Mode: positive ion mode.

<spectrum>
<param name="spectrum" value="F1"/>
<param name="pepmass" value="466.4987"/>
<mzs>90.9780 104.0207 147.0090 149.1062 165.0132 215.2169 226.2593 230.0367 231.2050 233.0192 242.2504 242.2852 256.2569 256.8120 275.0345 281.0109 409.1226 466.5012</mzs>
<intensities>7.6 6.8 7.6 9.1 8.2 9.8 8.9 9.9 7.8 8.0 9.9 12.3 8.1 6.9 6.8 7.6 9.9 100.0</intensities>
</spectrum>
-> Ion formula probably C31H64NO+. RT = 701 s

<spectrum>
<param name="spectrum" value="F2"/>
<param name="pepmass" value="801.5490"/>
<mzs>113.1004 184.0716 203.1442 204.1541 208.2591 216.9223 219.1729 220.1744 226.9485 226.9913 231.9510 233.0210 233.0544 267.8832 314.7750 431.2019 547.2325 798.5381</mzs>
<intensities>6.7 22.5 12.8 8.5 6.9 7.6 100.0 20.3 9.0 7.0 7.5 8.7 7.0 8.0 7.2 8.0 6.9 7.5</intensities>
<ann>"" "C7H10N3O3+" "C14H19O+" "" "" "" "" "" "" "" "" "" "C11H9N2O4+" "" "" "C31H27O2+" "" ""</ann>
</spectrum>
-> [M+NH4]+ of C48H69N3O6; a weak lead is Irganox 3114, CC(C)(C)c1cc(Cn2c(=O)n(Cc3cc(C(C)(C)C)c(O)c(C(C)(C)C)c3)c(=O)n(Cc3cc(C(C)(C)C)c(O)c(C(C)(C)C)c3)c2=O)cc(C(C)(C)C)c1O or something close to it. Likely class: Benzene and substituted derivatives. RT = 581 s.
Structure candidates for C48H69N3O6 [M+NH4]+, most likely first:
- Irganox 3114, CC(C)(C)c1cc(Cn2c(=O)n(Cc3cc(C(C)(C)C)c(O)c(C(C)(C)C)c3)c(=O)n(Cc3cc(C(C)(C)C)c(O)c(C(C)(C)C)c3)c2=O)cc(C(C)(C)C)c1O 0.43
- CC(C)(C)c1cc(Cn2c(=O)n(Cc3cc(C(C)(C)C)c(O)c(C(C)(C)C)c3)c(=O)n(Cc3ccc(C(C)(C)C)c(O)c3C(C)(C)C)c2=O)cc(C(C)(C)C)c1O 0.05
- something else 0.52

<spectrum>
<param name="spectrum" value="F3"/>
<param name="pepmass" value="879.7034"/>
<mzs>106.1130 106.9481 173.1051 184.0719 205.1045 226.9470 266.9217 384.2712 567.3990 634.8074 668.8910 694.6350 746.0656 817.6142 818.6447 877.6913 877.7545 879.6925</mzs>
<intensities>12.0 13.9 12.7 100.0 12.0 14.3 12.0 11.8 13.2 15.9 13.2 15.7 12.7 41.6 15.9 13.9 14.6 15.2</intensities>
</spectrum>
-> Ion formula probably C52H97NO7P+. The selected precursor is its M+1 isotope peak. RT = 506 s

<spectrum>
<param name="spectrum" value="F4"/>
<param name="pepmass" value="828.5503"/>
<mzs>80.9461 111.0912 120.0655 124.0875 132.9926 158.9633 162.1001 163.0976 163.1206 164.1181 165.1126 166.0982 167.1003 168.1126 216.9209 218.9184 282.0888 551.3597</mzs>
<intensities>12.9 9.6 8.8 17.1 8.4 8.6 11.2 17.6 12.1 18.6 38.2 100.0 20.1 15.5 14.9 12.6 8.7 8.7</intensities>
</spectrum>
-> Fragments with one fitting formula: 168.1126 C8H14N3O+, 120.0655 C4H10NO3+, 111.0912 C6H11N2+. RT = 734 s

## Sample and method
Organism or sample type: Homo sapiens
Acquired on: maXis
Preparation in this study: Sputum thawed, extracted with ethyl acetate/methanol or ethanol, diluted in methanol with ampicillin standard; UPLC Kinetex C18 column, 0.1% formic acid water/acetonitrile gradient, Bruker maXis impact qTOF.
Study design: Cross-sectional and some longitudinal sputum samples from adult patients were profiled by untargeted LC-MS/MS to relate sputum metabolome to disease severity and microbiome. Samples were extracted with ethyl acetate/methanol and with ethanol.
Material: mouth rinse
Method: C18 reversed-phase, positive ESI, maXis qTOF
Data set: Cross Sectional CF Sputum Samples
Accession: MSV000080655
